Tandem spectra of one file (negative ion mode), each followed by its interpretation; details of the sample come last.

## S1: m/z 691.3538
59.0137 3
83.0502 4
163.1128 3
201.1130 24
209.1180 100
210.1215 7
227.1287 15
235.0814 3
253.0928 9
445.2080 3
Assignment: Tentative composition C33H55O15-. Estimated probability 0.51. Energy setting: 27.5.
Peak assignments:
- 83.0502: C5H7O-
- 201.1130: C10H17O4-
- 209.1180: C12H17O3-
- 227.1287: C12H19O4-
- 253.0928: C9H17O8-

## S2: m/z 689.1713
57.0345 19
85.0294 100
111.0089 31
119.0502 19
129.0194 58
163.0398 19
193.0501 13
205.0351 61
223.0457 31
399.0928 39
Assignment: Candidate ion formulas, none certain: C32H33O17-, score 0.73. The first would be C32H34O17 as [M-H]-. Assuming C32H33O17-: peaks explained: 399.0928 C17H19O11-, 223.0457 C7H11O8-, 205.0351 C7H9O7-, 193.0501 C10H9O4-, 163.0398 C9H7O3-, 129.0194 C5H5O4-, 119.0502 C8H7O-, 111.0089 C5H3O3-, 85.0294 C4H5O2-, 57.0345 C3H5O-. Energy setting: 27.5.

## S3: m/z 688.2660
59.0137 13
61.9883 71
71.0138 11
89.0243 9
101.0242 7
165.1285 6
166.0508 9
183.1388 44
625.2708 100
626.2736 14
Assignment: Small ions: 165.1285 C11H17O-, 101.0242 C4H5O3-, 89.0243 C3H5O3-, 71.0138 C3H3O2-, 59.0137 C2H3O2-. Candidate ion formulas, none certain: C40H38N3O8-, score 0.14. Energy setting: 27.5.

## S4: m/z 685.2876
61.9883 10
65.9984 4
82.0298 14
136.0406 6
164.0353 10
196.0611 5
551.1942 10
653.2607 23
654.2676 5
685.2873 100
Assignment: Mass differences fit CH4O to 653.2607. Small ions: 82.0298 C4H4NO-. Candidate ion formulas, none certain: C37H41N4O9-, score 0.25. Energy setting: 27.5.

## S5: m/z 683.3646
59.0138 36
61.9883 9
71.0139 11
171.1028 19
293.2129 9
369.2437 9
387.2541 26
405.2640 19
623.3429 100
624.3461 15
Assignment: Mass differences fit C2H4O2 to 623.3429. Small ions: 171.1028 C9H15O3-, 71.0139 C3H3O2-, 59.0138 C2H3O2-. Energy setting: 27.5.

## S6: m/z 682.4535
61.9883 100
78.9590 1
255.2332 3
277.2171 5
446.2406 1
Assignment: Candidate ion formulas, none certain: C37H64NO10-, score 0.85. Energy setting: 27.5.

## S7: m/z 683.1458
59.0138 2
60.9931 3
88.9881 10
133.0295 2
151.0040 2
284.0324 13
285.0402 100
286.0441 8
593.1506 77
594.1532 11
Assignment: C29H31O19-; most likely C28H30O17 as [M+HCOO]-. No structure assigned. Estimated probability 0.74. Energy setting: 27.5.
Peak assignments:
- 88.9881: C2HO4-
- 284.0324: C15H8O6-•
- 285.0402: C15H9O6-
- 593.1506: C27H29O15-

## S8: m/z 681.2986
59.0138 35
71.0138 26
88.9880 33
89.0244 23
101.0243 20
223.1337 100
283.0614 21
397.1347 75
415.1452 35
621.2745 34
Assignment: Small ions: 101.0243 C4H5O3-, 89.0244 C3H5O3-, 71.0138 C3H3O2-, 59.0138 C2H3O2-. Commonly read as 89.0244 (lactate), though other structures fit. Candidate ion formulas, none certain: C31H45N4O13-, score 0.10. Energy setting: 27.5.

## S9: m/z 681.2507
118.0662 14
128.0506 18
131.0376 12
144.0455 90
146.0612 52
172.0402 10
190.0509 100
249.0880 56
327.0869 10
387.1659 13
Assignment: Candidate ion formulas, none certain: C31H41N2O15-, score 0.52. The first would be C31H42N2O15 as [M-H]-. Assuming C31H41N2O15-: fragments: 387.1659 C18H27O9-, 327.0869 C18H15O6-, 249.0880 C12H13N2O4-, 190.0509 C10H8NO3-, 172.0402 C10H6NO2-, 146.0612 C9H8NO-, 144.0455 C9H6NO-, 128.0506 C9H6N-, 118.0662 C8H8N-. Energy setting: 27.5.

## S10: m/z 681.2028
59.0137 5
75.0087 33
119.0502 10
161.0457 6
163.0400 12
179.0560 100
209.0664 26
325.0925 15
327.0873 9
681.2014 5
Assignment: Tentative composition C31H37O17-. Estimated probability 0.78. Energy setting: 27.5.
Peak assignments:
- 59.0137: C2H3O2-
- 75.0087: C2H3O3-
- 119.0502: C8H7O-
- 161.0457: C6H9O5-
- 163.0400: C9H7O3-
- 179.0560: C6H11O6-
- 209.0664: C7H13O7-
- 325.0925: C15H17O8-
- 327.0873: C18H15O6-
- 681.2014: C31H37O17- (precursor)

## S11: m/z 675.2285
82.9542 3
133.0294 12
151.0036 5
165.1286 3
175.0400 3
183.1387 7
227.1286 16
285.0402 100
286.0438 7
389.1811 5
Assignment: Tentative composition C33H39O15-. Estimated probability 0.81. Energy setting: 27.5.
Peak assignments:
- 133.0294: C8H5O2-
- 183.1387: C11H19O2-
- 227.1286: C12H19O4-
- 285.0402: C15H9O6-
- 389.1811: C18H29O9-

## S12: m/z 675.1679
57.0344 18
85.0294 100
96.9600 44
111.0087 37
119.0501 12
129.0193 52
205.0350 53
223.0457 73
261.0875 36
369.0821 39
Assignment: Small ions: 111.0087 C5H3O3-, 85.0294 C4H5O2-, 57.0344 C3H5O-. Energy setting: 27.5.

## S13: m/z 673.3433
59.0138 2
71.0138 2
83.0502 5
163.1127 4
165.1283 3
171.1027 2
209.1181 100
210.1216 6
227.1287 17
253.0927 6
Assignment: Probably MGDG 24:4;O4, C33H54O14, as [M-H]-. Estimated probability 0.75. Energy setting: 27.5.
Peak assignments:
- 83.0502: C5H7O-
- 209.1181: C12H17O3-
- 227.1287: C12H19O4-
- 253.0927: C9H17O8-

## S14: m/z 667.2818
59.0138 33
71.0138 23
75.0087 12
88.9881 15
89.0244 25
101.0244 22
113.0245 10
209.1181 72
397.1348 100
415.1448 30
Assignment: Small ions: 113.0245 C5H5O3-, 101.0244 C4H5O3-, 89.0244 C3H5O3-, 75.0087 C2H3O3-, 71.0138 C3H3O2-, 59.0138 C2H3O2-. Commonly read as 89.0244 (lactate), though other structures fit. Energy setting: 27.5.

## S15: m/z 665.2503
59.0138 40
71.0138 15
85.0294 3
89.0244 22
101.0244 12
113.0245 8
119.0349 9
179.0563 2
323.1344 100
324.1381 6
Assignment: Candidate ion formulas, none certain: C25H45O20-, score 0.83; C38H37N2O9-, score 0.13. Assuming C25H45O20-: assigned ions: 323.1344 C13H23O9-, 119.0349 C4H7O4-, 113.0245 C5H5O3-, 101.0244 C4H5O3-, 89.0244 C3H5O3-, 71.0138 C3H3O2-, 59.0138 C2H3O2-. Energy setting: 27.5.

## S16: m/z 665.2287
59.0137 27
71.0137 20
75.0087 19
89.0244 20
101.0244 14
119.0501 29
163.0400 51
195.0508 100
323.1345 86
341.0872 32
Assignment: Candidate ion formulas, none certain: C28H41O18-, score 0.75; C21H46O21P-, score 0.13. Assuming C28H41O18-: fragment formulas: 341.0872 C15H17O9-, 323.1345 C13H23O9-, 195.0508 C6H11O7-, 163.0400 C9H7O3-, 119.0501 C8H7O-, 101.0244 C4H5O3-, 89.0244 C3H5O3-, 75.0087 C2H3O3-, 71.0137 C3H3O2-, 59.0137 C2H3O2-. Energy setting: 27.5.

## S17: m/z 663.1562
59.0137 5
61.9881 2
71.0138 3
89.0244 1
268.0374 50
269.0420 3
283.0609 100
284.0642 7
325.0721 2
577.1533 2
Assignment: C30H31O17-; most likely C30H32O17 as [M-H]-. No structure assigned. Estimated probability 0.78. Energy setting: 27.5.
Peak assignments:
- 59.0137: C2H3O2-
- 268.0374: C15H8O5-•
- 283.0609: C16H11O5-

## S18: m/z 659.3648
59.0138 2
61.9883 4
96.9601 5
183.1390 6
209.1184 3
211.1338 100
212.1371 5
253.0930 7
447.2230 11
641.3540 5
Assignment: C33H55O13-; most likely C33H56O13 as [M-H]-. No structure assigned. Estimated probability 0.86. Energy setting: 27.5.
Peak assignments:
- 183.1390: C11H19O2-
- 211.1338: C12H19O3-
- 253.0930: C9H17O8-
- 447.2230: C21H35O10-
- 641.3540: C33H53O12-

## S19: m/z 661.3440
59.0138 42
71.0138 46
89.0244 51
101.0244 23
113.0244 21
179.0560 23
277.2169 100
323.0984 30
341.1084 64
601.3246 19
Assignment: C32H53O14-; most likely C30H50O12 as [M+CH3COO]-. No structure assigned. Estimated probability 0.89. Energy setting: 27.5.
Peak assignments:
- 59.0138: C2H3O2-
- 71.0138: C3H3O2-
- 89.0244: C3H5O3-
- 101.0244: C4H5O3-
- 113.0244: C5H5O3-
- 179.0560: C6H11O6-
- 277.2169: C18H29O2-
- 323.0984: C12H19O10-
- 341.1084: C12H21O11-
- 601.3246: C30H49O12-
Possible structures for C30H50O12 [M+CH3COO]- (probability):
- CCC=CCC=CCC=CCCCCCCCC(=O)OCC1OC(OC2(CO)OC(CO)C(O)C2O)C(O)C(O)C1O 20%
- CCC=CCC=CCC=CCCCCCCCC(=O)OCC1OC(OC2OC(CO)C(O)C(O)C2O)C(O)C(O)C1O (in silico) 4%
- CCC=CCC=CCC=CCCCCCCCC(=O)OCC1(OC2OC(CO)C(O)C(O)C2O)OC(CO)C(O)C1O 3%
- something else 73%

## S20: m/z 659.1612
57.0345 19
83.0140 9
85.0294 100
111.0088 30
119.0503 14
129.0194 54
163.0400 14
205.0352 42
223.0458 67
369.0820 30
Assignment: Tentative composition C31H31O16-. Estimated probability 0.61. Energy setting: 27.5.
Peak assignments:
- 57.0345: C3H5O-
- 83.0140: C4H3O2-
- 85.0294: C4H5O2-
- 111.0088: C5H3O3-
- 119.0503: C8H7O-
- 129.0194: C5H5O4-
- 163.0400: C9H7O3-
- 205.0352: C7H9O7-
- 223.0458: C7H11O8-

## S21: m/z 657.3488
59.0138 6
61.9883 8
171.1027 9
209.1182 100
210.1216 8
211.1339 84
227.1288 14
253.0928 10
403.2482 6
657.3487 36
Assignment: C33H53O13-; most likely C33H54O13 as [M-H]-. No structure assigned. Estimated probability 0.72. Energy setting: 27.5.
Peak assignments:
- 59.0138: C2H3O2-
- 171.1027: C9H15O3-
- 209.1182: C12H17O3-
- 211.1339: C12H19O3-
- 227.1288: C12H19O4-
- 253.0928: C9H17O8-
- 657.3487: C33H53O13- (precursor)

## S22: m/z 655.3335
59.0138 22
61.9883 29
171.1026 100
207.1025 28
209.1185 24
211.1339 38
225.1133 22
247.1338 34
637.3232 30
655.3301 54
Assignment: Mass differences fit H2O to 637.3232. Small ions: 171.1026 C9H15O3-, 59.0138 C2H3O2-. Energy setting: 27.5.

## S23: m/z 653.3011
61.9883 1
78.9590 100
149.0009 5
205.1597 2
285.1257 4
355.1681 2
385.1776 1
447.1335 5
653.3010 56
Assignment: Tentative composition C33H51O9P2-. Estimated probability 0.64. Energy setting: 27.5.
Peak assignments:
- 78.9590: O3P-
- 149.0009: C4H6O4P-
- 285.1257: C14H22O4P-
- 447.1335: C19H29O8P2-
- 653.3010: C33H51O9P2- (precursor)

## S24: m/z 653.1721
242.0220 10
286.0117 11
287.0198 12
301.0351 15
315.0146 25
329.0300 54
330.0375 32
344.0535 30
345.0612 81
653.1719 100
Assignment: [M-H]- of C29H34O17; a weak lead is COc1cc(-c2oc3cc(O)cc(O)c3c(=O)c2OC2OC(COC3OC(C)C(O)C(O)C3O)C(O)C(O)C2O)cc(OC)c1O or something close to it. Estimated probability 0.52. Energy setting: 27.5.
Peak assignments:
- 301.0351: C15H9O7-
- 329.0300: C16H9O8-
- 344.0535: C17H12O8-•
- 345.0612: C17H13O8-
- 653.1719: C29H33O17- (precursor)
Possible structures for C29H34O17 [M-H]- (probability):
- COc1cc(-c2oc3cc(O)cc(O)c3c(=O)c2OC2OC(COC3OC(C)C(O)C(O)C3O)C(O)C(O)C2O)cc(OC)c1O 28%
- something else 72%

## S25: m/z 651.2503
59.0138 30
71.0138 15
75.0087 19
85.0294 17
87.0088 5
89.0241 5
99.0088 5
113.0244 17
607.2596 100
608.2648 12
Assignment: Tentative composition C28H43O17-. Energy setting: 27.5.

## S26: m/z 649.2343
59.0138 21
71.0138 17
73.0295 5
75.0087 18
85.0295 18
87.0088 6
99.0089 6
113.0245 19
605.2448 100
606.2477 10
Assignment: Tentative composition C28H41O17-. Estimated probability 0.63. Energy setting: 27.5.
Peak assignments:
- 59.0138: C2H3O2-
- 71.0138: C3H3O2-
- 73.0295: C3H5O2-
- 75.0087: C2H3O3-
- 85.0295: C4H5O2-
- 87.0088: C3H3O3-
- 99.0089: C4H3O3-
- 113.0245: C5H5O3-
- 605.2448: C27H41O15-

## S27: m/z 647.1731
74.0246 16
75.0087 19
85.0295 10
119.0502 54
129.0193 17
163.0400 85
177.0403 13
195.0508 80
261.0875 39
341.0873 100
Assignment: Small ions: 85.0295 C4H5O2-, 75.0087 C2H3O3-, 74.0246 C2H4NO2-. Commonly read as 74.0246 (glycinate), though other structures fit. Candidate ion formulas, none certain: C29H31N2O15-, score 0.41. Energy setting: 27.5.

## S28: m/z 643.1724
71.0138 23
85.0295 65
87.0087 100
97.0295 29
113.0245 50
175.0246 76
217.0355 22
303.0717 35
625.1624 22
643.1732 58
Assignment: [M-H]- of C24H36O20; a weak lead is CC1OC(O)C(OC2OC(C(=O)O)C(OC3OC(C)C(O)C(O)C3OC3OC(C(=O)O)=CC(O)C3O)C(O)C2O)C(O)C1O or something close to it. Class: Organooxygen compounds. Estimated probability 0.52. Energy setting: 27.5.
Peak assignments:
- 71.0138: C3H3O2-
- 85.0295: C4H5O2-
- 87.0087: C3H3O3-
- 97.0295: C5H5O2-
- 113.0245: C5H5O3-
- 175.0246: C6H7O6-
- 217.0355: C8H9O7-
- 303.0717: C12H15O9-
- 625.1624: C24H33O19-
- 643.1732: C24H35O20- (precursor)
Possible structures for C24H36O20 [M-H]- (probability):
- CC1OC(O)C(OC2OC(C(=O)O)C(OC3OC(C)C(O)C(O)C3OC3OC(C(=O)O)=CC(O)C3O)C(O)C2O)C(O)C1O 34%
- something else 66%

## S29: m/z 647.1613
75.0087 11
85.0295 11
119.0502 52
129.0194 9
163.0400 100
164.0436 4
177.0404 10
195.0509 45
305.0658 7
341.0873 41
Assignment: C30H31O16-; most likely C30H32O16 as [M-H]-. No structure assigned. Estimated probability 0.79. Energy setting: 27.5.
Peak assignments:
- 75.0087: C2H3O3-
- 85.0295: C4H5O2-
- 119.0502: C8H7O-
- 129.0194: C5H5O4-
- 163.0400: C9H7O3-
- 177.0404: C6H9O6-
- 195.0509: C6H11O7-
- 341.0873: C15H17O9-

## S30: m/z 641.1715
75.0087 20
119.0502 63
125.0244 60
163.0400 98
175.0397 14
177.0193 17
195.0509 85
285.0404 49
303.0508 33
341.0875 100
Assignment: C28H33O17-; most likely C28H34O17 as [M-H]-. No structure assigned. Estimated probability 0.84. Energy setting: 27.5.
Peak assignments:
- 75.0087: C2H3O3-
- 119.0502: C8H7O-
- 125.0244: C6H5O3-
- 163.0400: C9H7O3-
- 175.0397: C10H7O3-
- 177.0193: C9H5O4-
- 195.0509: C6H11O7-
- 285.0404: C15H9O6-
- 303.0508: C15H11O7-
- 341.0875: C15H17O9-

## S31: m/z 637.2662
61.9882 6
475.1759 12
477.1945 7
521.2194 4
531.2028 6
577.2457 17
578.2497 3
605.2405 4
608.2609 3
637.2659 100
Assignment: Mass differences fit CH4O to 605.2405, C2H4O2 to 577.2457. Energy setting: 27.5.

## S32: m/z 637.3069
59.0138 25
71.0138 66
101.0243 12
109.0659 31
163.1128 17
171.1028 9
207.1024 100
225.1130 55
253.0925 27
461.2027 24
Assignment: C29H49O15-; most likely C29H50O15 as [M-H]-. No structure assigned. Estimated probability 0.81. Energy setting: 27.5.
Peak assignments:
- 59.0138: C2H3O2-
- 71.0138: C3H3O2-
- 101.0243: C4H5O3-
- 109.0659: C7H9O-
- 163.1128: C11H15O-
- 171.1028: C9H15O3-
- 207.1024: C12H15O3-
- 225.1130: C12H17O4-
- 253.0925: C9H17O8-
- 461.2027: C21H33O11-

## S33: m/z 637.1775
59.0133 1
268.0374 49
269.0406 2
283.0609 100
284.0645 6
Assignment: Likely Biochanin A 7-O-rutinoside, COc1ccc(-c2coc3cc(OC4OC(COC5OC(C)C(O)C(O)C5O)C(O)C(O)C4O)cc(O)c3c2=O)cc1 or a close isomer (C28H32O14, [M+HCOO]-). Estimated probability 0.72. Energy setting: 27.5.
Peak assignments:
- 268.0374: C15H8O5-•
- 283.0609: C16H11O5-

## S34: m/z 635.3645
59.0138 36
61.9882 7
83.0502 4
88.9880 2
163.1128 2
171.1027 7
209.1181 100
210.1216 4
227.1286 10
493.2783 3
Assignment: Small ions: 171.1027 C9H15O3-, 59.0138 C2H3O2-. Energy setting: 27.5.

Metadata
Study organism: Robinia pseudoacacia
Mass spectrometer: Q Exactive
Dataset: Reference metabolome of Robinia pseudoacacia, several tissues, redundant spectra removed
